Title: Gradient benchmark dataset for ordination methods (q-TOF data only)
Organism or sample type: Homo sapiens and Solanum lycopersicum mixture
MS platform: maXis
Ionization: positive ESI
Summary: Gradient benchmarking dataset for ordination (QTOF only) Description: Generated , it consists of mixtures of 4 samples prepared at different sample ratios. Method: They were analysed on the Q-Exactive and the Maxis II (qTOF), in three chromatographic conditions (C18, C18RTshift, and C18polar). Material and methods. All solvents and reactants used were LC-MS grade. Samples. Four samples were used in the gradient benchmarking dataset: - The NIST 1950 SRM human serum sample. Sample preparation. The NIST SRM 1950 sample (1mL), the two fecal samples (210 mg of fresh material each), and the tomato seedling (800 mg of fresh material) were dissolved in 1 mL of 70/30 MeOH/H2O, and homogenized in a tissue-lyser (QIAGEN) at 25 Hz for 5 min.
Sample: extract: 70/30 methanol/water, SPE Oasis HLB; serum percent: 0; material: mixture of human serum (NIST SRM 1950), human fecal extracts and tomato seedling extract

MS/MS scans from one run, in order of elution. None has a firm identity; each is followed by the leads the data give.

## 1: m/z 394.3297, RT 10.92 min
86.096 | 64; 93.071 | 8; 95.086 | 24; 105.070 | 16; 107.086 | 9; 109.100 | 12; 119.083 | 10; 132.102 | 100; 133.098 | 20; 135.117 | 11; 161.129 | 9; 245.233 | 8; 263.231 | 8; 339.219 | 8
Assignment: Likely the lipid FA 18:2 amide of leucine (C24H43NO3, [M+H]+). This scan alone may not settle the call.
Peak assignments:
m/z 86.096 C5H12N+
m/z 93.071 C7H9+
m/z 105.070 C8H9+
m/z 109.100 C8H13+
m/z 132.102 C6H14NO2+

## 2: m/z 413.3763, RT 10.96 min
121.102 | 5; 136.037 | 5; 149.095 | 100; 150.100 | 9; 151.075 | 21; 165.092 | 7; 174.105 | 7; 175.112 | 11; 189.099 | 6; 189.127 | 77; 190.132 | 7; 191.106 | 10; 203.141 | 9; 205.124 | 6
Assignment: Likely alpha-Tocopherol, Cc1c(C)c2c(c(C)c1O)CCC(C)(CCCC(C)CCCC(C)CCCC(C)C)O2 or a close isomer (C29H50O2, [M+H-H2O]+). This scan alone may not settle the call.
Peak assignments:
m/z 149.095 C10H13O+
m/z 175.112 C12H15O+
m/z 189.127 C13H17O+
Possible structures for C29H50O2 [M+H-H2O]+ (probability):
alpha-Tocopherol, Cc1c(C)c2c(c(C)c1O)CCC(C)(CCCC(C)CCCC(C)CCCC(C)C)O2 0.87
something else 0.13

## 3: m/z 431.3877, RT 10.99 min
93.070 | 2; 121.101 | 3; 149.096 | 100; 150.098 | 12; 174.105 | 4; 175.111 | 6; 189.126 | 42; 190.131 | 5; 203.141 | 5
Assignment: [M+H]+ of C29H50O2; a weak lead is alpha-Tocopherol, Cc1c(C)c2c(c(C)c1O)CCC(C)(CCCC(C)CCCC(C)CCCC(C)C)O2 or something close to it. Class: Prenol lipids.
Peak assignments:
m/z 149.096 C10H13O+
m/z 175.111 C12H15O+
m/z 189.126 C13H17O+
Possible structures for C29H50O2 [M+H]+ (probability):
alpha-Tocopherol, Cc1c(C)c2c(c(C)c1O)CCC(C)(CCCC(C)CCCC(C)CCCC(C)C)O2 0.06
Cc1cc(C)c2c(c1C)OC(C)(CCCC(C)CCCC(C)CCCC(C)C)C(O)C2 0.06
Cc1cc(C)c2c(c1C)OC(C)(CCCC(C)CCCC(C)CCCC(C)CO)CC2 (in silico) 0.06
Cc1c(C)c2c(c(C)c1O)CC(C)(CCCC(C)CCCC(C)CCCC(C)C)OC2 0.04
something else 0.78

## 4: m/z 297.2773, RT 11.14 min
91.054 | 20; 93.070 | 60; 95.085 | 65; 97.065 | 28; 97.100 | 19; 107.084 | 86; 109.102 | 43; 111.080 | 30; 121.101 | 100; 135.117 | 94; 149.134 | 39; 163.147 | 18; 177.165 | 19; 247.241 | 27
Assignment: Ion C19H37O2+, likely [M+H]+ of C19H36O2; structure open. Class: Fatty Acyls.
Peak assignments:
m/z 91.054 C7H7+
m/z 93.070 C7H9+
m/z 95.085 C7H11+
m/z 97.065 C6H9O+
m/z 97.100 C7H13+
m/z 109.102 C8H13+
m/z 111.080 C7H11O+
m/z 121.101 C9H13+
m/z 135.117 C10H15+
m/z 163.147 C12H19+
m/z 247.241 C18H31+ (loss of CH6O2)

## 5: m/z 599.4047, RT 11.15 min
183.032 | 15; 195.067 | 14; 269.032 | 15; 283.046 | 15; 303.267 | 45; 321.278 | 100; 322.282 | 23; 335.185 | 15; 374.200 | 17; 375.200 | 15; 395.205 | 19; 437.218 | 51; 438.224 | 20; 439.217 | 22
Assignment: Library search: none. Formula: undetermined.

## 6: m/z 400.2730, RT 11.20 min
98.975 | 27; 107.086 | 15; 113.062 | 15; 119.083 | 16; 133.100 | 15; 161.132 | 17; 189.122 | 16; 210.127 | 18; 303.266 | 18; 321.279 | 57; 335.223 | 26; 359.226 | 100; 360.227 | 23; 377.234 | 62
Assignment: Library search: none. Formula: undetermined. By mass alone: 161.132 C12H17+, 133.100 C10H13+.

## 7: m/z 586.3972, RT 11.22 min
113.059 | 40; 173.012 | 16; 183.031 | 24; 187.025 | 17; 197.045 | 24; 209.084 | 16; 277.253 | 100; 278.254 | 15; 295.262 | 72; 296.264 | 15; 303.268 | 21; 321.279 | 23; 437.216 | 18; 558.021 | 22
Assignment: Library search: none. Formula: undetermined. By mass alone: 113.059 C6H9O2+.

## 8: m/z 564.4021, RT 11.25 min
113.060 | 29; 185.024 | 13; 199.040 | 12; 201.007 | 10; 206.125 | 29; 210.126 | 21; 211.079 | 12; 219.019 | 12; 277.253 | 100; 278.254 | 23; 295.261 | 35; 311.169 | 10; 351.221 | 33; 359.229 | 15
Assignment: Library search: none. Formula: undetermined. By mass alone: 113.060 C6H9O2+.

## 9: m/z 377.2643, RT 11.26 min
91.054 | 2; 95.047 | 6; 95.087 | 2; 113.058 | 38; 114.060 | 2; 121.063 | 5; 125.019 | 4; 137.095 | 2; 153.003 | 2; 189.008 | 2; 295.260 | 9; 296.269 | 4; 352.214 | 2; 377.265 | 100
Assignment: Ion C21H38NaO4+, likely [M+Na]+ of C21H38O4; structure open. This scan alone may not settle the call.
Peak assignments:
m/z 91.054 C7H7+
m/z 95.047 C4H8NaO+
m/z 113.058 C6H9O2+
m/z 121.063 C6H10NaO+
m/z 137.095 C9H13O+
m/z 295.260 C17H36NaO2+ (loss of C4H2O2)
m/z 377.265 C21H38NaO4+ precursor

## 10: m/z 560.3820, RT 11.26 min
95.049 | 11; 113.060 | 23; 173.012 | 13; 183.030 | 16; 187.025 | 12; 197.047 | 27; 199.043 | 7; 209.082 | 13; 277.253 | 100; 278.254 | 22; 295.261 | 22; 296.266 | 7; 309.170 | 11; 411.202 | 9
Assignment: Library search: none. Formula: undetermined. By mass alone: 113.060 C6H9O2+, 95.049 C6H7O+.

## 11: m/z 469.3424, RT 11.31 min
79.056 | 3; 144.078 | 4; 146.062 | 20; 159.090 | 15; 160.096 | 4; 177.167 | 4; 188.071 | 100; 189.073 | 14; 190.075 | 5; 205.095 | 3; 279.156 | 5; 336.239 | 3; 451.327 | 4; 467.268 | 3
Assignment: Tentatively the lipid FA 18:1 amide of tryptophan (C29H44N2O3, [M+H]+). This scan alone may not settle the call.
Peak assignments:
m/z 188.071 C11H10NO2+

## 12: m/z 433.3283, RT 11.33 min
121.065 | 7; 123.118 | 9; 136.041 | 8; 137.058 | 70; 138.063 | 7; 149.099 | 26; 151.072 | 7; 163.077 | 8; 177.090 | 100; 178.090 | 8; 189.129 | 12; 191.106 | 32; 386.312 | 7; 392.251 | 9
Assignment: Ion C27H45O4+, likely [M+H]+ of C27H44O4; structure open. This scan alone may not settle the call.
Peak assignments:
m/z 121.065 C8H9O+
m/z 137.058 C8H9O2+
m/z 177.090 C11H13O2+
m/z 191.106 C12H15O2+
Possible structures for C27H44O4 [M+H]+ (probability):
Cc1cc(O)cc2c1OC(C)(CCCC(C)CCCC(C)CCCC(C)C(=O)O)CC2 0.35
something else 0.65

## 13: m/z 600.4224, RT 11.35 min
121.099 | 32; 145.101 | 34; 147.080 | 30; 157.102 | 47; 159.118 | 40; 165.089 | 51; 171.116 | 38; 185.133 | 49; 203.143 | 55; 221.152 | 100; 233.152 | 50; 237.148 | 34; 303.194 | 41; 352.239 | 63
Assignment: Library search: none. Formula: undetermined. By mass alone: 171.116 C13H15+, 145.101 C11H13+.

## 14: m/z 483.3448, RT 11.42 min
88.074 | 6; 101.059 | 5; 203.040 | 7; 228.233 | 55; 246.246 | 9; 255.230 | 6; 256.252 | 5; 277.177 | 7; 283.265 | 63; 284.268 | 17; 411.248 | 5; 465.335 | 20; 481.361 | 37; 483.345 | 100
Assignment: Best ion formula, uncertain: C29H48NaO4+. Another ion of the same compound would help confirm this.

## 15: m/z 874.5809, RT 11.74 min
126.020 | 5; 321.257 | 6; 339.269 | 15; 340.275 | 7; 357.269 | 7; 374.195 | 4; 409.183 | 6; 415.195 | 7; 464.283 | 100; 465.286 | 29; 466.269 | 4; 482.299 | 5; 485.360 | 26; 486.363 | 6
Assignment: [M+H]+ of C50H83NO9S; a weak lead is CC(CCC(=O)OC1CC2CC(O)CCC2(C)C2CCC3(C)C(C(C)CCC(=O)NCCS(=O)(=O)O)CCC3C12)C1CCC2C3C(O)CC4CC(O)CCC4(C)C3CCC12C or something close to it. Class: Steroids and steroid derivatives.
Peak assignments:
m/z 321.257 C24H33+
m/z 339.269 C24H35O+
m/z 374.195 C21H28NO5+
m/z 415.195 C20H31O9+
m/z 485.360 C31H49O4+
Possible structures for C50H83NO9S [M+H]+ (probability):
CC(CCC(=O)OC1CCC2(C)C(CCC3C2CC(O)C2(C)C(C(C)CCC(=O)NCCS(=O)(=O)O)CCC32)C1)C1CCC2C3C(O)CC4CC(O)CCC4(C)C3CCC12C 0.18
CC(CCC(=O)OC1CCC2(C)C(C1)CC(O)C1C2CCC2(C)C(C(C)CCC(=O)NCCS(=O)(=O)O)CCC12)C1CCC2C3C(O)CC4CC(O)CCC4(C)C3CCC12C 0.10
CC(CCC(=O)OC1CC2CC(O)CCC2(C)C2CCC3(C)C(C(C)CCC(=O)NCCS(=O)(=O)O)CCC3C12)C1CCC2C3C(O)CC4CC(O)CCC4(C)C3CCC12C 0.04
something else 0.68

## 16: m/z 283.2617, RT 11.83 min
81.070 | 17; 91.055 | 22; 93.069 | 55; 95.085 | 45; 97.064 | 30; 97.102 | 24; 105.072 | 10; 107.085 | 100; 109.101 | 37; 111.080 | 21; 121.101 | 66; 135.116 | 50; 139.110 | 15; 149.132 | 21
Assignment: Ion C18H35O2+, likely [M+H]+ of C18H34O2; structure open. Class: Fatty Acyls.
Peak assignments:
m/z 81.070 C6H9+
m/z 93.069 C7H9+
m/z 95.085 C7H11+
m/z 97.064 C6H9O+
m/z 107.085 C8H11+
m/z 109.101 C8H13+
m/z 111.080 C7H11O+
m/z 121.101 C9H13+
m/z 135.116 C10H15+
m/z 139.110 C9H15O+
m/z 149.132 C11H17+

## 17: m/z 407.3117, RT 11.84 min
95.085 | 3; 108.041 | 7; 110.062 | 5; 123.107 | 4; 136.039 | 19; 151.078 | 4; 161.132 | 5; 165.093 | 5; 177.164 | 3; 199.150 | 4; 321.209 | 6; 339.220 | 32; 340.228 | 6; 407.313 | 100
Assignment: Composition C23H44NaO4+; not identified further. Another ion of the same compound would help confirm this.

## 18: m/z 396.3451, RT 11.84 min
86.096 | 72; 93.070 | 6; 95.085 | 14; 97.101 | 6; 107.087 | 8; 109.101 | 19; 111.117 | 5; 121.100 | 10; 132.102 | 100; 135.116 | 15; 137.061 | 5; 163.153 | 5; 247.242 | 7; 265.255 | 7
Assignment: Tentatively the lipid FA 18:1 amide of leucine (C24H45NO3, [M+H]+).
Peak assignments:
m/z 86.096 C5H12N+
m/z 93.070 C7H9+
m/z 95.085 C7H11+
m/z 97.101 C7H13+
m/z 109.101 C8H13+
m/z 111.117 C8H15+
m/z 121.100 C9H13+
m/z 132.102 C6H14NO2+
m/z 135.116 C10H15+
m/z 247.242 C18H31+

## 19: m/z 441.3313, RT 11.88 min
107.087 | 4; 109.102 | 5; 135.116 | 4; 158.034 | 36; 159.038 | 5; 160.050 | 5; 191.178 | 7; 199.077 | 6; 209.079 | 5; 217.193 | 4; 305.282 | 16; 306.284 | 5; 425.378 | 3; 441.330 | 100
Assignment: Best ion formula, uncertain: C27H46NaO3+. This scan alone may not settle the call.
Peak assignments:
m/z 135.116 C10H15+
m/z 158.034 C8H7NaO2+•
m/z 160.050 C8H9NaO2+•
m/z 191.178 C14H23+
m/z 305.282 C19H38NaO+
m/z 441.330 C27H46NaO3+ precursor

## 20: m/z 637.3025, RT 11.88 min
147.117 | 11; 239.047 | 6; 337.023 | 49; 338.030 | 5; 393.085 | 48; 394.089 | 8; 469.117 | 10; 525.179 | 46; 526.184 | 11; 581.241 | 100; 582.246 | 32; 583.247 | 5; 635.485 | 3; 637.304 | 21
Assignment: Best ion formula, uncertain: C33H51O8P2+.
Peak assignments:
m/z 147.117 C11H15+
m/z 239.047 C11H12O4P+
m/z 337.023 C11H15O8P2+
m/z 393.085 C15H23O8P2+
m/z 469.117 C21H27O8P2+
m/z 525.179 C25H35O8P2+
m/z 581.241 C29H43O8P2+ (loss of C4H8)
m/z 637.304 C33H51O8P2+ precursor
Possible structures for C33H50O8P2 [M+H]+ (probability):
CC(C)(C)c1ccc(OP2(=O)OCC3(CO2)COP(=O)(Oc2ccc(C(C)(C)C)cc2C(C)(C)C)OC3)c(C(C)(C)C)c1 0.47
something else 0.53

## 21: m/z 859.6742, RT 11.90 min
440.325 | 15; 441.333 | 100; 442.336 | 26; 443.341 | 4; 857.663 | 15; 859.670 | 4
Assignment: Best ion formula, uncertain: C54H92NaO6+. Class: Steroids and steroid derivatives.
Peak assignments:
m/z 440.325 C27H45NaO3+•

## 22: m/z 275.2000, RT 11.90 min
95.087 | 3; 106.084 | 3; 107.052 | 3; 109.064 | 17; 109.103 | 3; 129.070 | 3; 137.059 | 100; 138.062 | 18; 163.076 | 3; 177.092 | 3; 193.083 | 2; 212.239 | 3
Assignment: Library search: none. Formula candidates: C18H27O2+ (47% of fragment height). Assuming C18H27O2+: assigned ions: 137.059 C8H9O2+, 109.064 C7H9O+.

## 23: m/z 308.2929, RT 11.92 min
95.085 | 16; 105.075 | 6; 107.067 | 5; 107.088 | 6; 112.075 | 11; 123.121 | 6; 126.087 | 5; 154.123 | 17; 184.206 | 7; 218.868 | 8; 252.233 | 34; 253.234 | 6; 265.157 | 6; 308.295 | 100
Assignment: Best ion formula, uncertain: C20H38NO+.
Peak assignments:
m/z 95.085 C7H11+
m/z 112.075 C6H10NO+
m/z 154.123 C9H16NO+
m/z 184.206 C12H26N+
m/z 252.233 C16H30NO+ (loss of C4H8)
m/z 308.295 C20H38NO+ precursor
Possible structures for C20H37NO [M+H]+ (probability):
3-tert-butyl-5-cycloundecylpiperidin-2-one, CC(C)(C)C1CC(C2CCCCCCCCCC2)CNC1=O 0.08
5,9-dimethyl-N-octyldeca-2,8-dienamide, CCCCCCCCNC(=O)C=CCC(C)CCC=C(C)C 0.05
something else 0.87

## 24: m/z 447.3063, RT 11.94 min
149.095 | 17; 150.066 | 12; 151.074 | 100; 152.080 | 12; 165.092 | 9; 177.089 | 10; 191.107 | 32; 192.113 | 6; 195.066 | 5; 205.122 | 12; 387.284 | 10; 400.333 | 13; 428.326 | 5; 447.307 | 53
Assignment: Best ion formula, uncertain: C25H44NaO5+. Another ion of the same compound would help confirm this.
Peak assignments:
m/z 151.074 C9H11O2+
m/z 191.107 C12H15O2+
m/z 195.066 C10H11O4+
m/z 205.122 C13H17O2+
m/z 447.307 C25H44NaO5+ precursor

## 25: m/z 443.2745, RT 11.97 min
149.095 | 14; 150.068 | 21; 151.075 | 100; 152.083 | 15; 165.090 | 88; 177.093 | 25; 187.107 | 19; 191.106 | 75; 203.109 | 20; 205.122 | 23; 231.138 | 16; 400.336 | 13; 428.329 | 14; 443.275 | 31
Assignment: Best ion formula, uncertain: C25H40NaO5+. This scan alone may not settle the call.
Peak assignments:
m/z 149.095 C10H13O+
m/z 151.075 C9H11O2+
m/z 152.083 C9H12O2+•
m/z 165.090 C10H13O2+
m/z 191.106 C12H15O2+
m/z 205.122 C13H17O2+
m/z 231.138 C15H19O2+
m/z 443.275 C25H40NaO5+ precursor

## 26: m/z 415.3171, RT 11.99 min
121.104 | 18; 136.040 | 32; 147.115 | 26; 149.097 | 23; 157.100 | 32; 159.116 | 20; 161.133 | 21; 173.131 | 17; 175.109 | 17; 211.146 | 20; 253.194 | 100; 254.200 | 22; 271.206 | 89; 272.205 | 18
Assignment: Best ion formula, uncertain: C27H43O3+. This scan alone may not settle the call.
Peak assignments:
m/z 157.100 C12H13+
m/z 159.116 C12H15+
m/z 161.133 C12H17+
m/z 253.194 C19H25+
m/z 271.206 C19H27O+
Possible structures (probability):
diosgenin, CC1CCC2(OC1)OC1CC3C4CC=C5CC(O)CCC5(C)C4CCC3(C)C1C2C as [M+H]+ 0.16
Pseudodiosgenin, CC1=C(CCC(C)CO)OC2CC3C4CC=C5CC(O)CCC5(C)C4CCC3(C)C12 as [M+H]+ 0.07
3beta-HYDROXYISOALLOSPIROST-9(11)-ENE, CC1CCC2(OC1)OC1CC3C4CCC5CC(O)CCC5(C)C4=CCC3(C)C1C2C as [M+H]+ 0.06
5beta-spirostan-1beta,3alpha-diol, CC1CCC2(OC1)OC1CC3C4CCC5CC(O)CC(O)C5(C)C4CCC3(C)C1C2C as [M+H-H2O]+ 0.03
something else 0.68

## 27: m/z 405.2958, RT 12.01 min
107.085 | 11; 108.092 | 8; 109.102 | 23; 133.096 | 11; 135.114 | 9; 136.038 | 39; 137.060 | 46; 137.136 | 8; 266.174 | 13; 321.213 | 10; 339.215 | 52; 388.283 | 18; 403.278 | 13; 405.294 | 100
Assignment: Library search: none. Formula: undetermined. By mass alone: 137.060 C8H9O2+, 107.085 C8H11+.

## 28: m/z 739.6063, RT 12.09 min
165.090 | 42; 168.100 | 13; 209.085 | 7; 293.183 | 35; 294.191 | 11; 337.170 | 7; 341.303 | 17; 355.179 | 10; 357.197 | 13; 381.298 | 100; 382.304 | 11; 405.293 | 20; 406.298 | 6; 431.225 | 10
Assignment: Best ion formula, uncertain: C42H84NaO8+. This scan alone may not settle the call.
Peak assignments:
m/z 165.090 C10H13O2+
m/z 341.303 C21H41O3+

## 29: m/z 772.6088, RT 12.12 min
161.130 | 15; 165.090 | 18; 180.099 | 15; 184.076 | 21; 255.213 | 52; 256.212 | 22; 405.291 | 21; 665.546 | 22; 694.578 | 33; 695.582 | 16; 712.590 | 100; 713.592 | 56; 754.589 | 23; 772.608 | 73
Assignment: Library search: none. Formula: undetermined. Precursor loses C2H4O2 to 712.590.
